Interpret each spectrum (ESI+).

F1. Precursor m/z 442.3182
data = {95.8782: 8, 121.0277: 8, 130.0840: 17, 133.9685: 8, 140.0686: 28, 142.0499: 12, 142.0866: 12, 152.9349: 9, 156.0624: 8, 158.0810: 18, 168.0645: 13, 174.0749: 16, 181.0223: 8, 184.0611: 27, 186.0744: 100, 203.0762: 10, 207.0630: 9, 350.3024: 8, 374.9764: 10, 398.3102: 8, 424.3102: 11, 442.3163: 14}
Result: Ion formula probably C24H44NO6+. Observed at 385 s.

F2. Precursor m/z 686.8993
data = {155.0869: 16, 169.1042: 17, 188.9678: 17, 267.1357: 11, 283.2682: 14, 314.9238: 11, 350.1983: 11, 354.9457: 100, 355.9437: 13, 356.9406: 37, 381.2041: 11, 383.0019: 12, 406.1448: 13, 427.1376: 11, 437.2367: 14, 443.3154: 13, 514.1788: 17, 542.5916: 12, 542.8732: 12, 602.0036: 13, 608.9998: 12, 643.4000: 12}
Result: Reads as inorganic or metal-containing ion. A better scan would help confirm this. Observed at 405 s.

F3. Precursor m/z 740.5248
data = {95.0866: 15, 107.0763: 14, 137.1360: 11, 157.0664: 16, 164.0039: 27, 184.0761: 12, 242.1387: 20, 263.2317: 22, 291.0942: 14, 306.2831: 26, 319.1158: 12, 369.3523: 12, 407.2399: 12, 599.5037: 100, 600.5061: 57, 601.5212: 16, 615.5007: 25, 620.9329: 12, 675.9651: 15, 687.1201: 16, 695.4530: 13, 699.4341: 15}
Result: Ion formula probably C41H75NO8P+. Class: Glycerophospholipids. Observed at 639 s.
Peak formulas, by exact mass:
  615.5007 C39H67O5+ (loss of C2H8NO3P)
  601.5212 C39H69O4+ (loss of C2H6NO4P)
  599.5037 C39H67O4+ (loss of C2H8NO4P)
  369.3523 C27H45+
  242.1387 C12H20NO4+
  184.0761 C12H10NO+
  95.0866 C7H11+

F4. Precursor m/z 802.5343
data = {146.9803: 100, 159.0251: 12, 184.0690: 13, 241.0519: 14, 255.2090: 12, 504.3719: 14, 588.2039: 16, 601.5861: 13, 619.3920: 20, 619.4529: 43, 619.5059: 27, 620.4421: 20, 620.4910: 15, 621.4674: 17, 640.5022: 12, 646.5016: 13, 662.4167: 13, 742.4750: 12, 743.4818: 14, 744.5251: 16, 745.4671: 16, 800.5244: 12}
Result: Ion formula probably C44H78NNaO8P+. A better scan would help confirm this. Observed at 609 s.

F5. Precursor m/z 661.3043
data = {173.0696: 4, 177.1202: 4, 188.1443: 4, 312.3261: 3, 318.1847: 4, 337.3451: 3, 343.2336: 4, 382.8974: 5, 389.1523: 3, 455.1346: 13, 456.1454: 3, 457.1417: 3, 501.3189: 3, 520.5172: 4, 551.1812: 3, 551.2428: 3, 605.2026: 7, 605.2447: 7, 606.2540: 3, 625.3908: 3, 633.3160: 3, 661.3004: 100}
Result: Mass differences fit C4H8 to 605.2447. Observed at 427 s.

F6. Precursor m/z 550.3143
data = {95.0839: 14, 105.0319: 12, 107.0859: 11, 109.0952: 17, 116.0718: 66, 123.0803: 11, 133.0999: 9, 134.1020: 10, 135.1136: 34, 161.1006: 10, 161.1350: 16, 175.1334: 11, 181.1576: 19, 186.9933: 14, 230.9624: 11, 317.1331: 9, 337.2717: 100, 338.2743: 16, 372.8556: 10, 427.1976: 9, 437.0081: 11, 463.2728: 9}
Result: By mass alone: 116.0718 C5H10NO2+, 107.0859 C8H11+. Observed at 355 s.

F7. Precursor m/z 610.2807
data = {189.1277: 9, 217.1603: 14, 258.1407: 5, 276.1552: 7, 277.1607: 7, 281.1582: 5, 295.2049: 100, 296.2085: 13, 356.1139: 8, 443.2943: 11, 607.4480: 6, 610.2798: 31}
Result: Ranked ion formulas (unconfirmed): C37H40NO7+ 0.22. Observed at 513 s.

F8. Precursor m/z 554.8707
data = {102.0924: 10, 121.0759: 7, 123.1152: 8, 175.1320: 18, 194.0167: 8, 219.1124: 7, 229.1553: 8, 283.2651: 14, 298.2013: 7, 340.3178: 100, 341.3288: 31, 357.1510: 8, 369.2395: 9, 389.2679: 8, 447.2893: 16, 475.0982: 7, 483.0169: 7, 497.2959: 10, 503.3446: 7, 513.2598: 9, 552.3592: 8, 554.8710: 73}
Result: By mass alone: 121.0759 C7H9N2+, 102.0924 C5H12NO+. Observed at 439 s.

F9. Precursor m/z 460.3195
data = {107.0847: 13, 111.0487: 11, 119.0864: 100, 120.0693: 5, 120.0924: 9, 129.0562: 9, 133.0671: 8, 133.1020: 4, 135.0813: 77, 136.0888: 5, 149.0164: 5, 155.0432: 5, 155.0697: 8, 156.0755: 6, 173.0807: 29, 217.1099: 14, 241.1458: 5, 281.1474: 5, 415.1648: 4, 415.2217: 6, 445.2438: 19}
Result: By mass alone: 135.0813 C9H11O+, 119.0864 C9H11+. Observed at 325 s.

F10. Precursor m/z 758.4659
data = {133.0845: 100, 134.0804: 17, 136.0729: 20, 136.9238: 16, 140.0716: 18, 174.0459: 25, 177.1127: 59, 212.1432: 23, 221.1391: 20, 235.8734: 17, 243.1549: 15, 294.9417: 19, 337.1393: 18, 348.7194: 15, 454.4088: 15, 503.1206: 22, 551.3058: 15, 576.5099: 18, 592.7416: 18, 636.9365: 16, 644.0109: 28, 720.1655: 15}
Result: By mass alone: 140.0716 C7H10NO2+, 134.0804 C5H12NO3+. Observed at 270 s.

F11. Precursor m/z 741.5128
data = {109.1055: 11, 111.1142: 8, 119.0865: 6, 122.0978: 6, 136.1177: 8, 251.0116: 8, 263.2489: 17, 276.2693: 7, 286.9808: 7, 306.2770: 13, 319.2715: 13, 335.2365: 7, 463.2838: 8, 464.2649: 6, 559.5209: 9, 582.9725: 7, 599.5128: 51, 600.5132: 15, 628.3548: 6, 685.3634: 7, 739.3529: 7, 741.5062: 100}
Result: By mass alone: 122.0978 C8H12N+, 119.0865 C9H11+. Observed at 628 s.

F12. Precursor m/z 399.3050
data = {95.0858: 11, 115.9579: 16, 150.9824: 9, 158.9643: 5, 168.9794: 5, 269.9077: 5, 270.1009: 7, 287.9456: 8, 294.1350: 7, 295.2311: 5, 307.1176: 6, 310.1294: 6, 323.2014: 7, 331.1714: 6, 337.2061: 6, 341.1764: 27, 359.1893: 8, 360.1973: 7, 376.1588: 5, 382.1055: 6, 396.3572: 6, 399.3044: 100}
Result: By mass alone: 95.0858 C7H11+. Observed at 418 s.

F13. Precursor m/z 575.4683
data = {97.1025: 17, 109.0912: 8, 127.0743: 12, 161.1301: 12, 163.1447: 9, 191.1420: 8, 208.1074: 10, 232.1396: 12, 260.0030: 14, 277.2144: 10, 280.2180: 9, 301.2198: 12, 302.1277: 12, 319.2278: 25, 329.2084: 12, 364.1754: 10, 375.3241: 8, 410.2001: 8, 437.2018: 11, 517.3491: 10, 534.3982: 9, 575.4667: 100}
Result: Ion formula probably C36H63O5+. Observed at 549 s.

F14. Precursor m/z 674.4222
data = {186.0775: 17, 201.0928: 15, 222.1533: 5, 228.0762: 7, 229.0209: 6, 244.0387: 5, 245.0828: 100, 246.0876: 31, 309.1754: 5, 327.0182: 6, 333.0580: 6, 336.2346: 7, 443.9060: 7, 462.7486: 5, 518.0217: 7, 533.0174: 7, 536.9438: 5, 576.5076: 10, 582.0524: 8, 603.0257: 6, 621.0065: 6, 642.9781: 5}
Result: Ranked ion formulas (unconfirmed): C31H65NO12P+ 0.11. Observed at 321 s.

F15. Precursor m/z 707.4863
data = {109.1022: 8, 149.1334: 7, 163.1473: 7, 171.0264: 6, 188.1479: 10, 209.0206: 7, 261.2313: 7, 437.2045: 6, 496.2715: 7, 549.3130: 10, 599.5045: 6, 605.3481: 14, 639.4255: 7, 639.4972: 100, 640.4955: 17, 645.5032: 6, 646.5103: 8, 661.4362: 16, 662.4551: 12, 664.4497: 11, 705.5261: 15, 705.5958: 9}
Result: By mass alone: 149.1334 C11H17+, 109.1022 C8H13+. Observed at 607 s.

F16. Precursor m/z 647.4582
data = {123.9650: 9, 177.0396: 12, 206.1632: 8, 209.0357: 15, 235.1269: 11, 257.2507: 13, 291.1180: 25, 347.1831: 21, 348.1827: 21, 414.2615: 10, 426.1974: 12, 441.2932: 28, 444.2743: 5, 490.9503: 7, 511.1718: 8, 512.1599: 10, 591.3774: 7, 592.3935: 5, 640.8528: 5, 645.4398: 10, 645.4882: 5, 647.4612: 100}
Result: [M+H]+ of C42H63O3P; best candidate, uncertain: Irgafos 168, CC(C)(C)c1ccc(OP(Oc2ccc(C(C)(C)C)cc2C(C)(C)C)Oc2ccc(C(C)(C)C)cc2C(C)(C)C)c(C(C)(C)C)c1. Observed at 700 s.

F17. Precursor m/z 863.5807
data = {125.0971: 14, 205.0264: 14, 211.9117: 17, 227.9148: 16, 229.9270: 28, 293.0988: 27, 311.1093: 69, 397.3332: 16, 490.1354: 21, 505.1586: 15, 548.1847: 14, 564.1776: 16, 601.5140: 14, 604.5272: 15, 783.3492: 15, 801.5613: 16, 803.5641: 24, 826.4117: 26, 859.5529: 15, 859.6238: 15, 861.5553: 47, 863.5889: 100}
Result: Mass differences fit C2H4O2 to 803.5641. By mass alone: 125.0971 C8H13O+. Observed at 585 s.

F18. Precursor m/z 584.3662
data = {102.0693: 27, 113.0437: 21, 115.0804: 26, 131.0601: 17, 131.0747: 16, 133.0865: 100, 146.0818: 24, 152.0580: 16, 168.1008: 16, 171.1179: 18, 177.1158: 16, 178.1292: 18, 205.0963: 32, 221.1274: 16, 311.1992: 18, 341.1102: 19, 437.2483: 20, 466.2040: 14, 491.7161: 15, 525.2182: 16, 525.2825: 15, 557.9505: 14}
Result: By mass alone: 171.1179 C13H15+, 146.0818 C6H12NO3+, 131.0601 C8H7N2+. Observed at 269 s.

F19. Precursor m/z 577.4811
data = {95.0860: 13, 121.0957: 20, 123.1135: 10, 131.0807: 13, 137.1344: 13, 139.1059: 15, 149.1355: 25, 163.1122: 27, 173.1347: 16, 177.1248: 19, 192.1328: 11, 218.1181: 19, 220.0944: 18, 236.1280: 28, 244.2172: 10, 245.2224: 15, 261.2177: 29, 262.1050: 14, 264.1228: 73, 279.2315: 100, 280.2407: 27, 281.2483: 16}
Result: Ion formula probably C36H65O5+. This ion alone may not settle the call. Much of the strong signal is not assigned to this ion. Observed at 534 s.

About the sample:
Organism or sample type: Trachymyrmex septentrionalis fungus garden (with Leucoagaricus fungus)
MS platform: maXis
Latitude and longitude as deposited: 33.08 N, 81.77 W
Extract: dichloromethane-methanol 2:1
Method: UPLC C18 reversed phase, maXis Q-TOF, ESI positive
Setting: Georgia (colony collection site)
Health: healthy
Material: fungus garden
Project: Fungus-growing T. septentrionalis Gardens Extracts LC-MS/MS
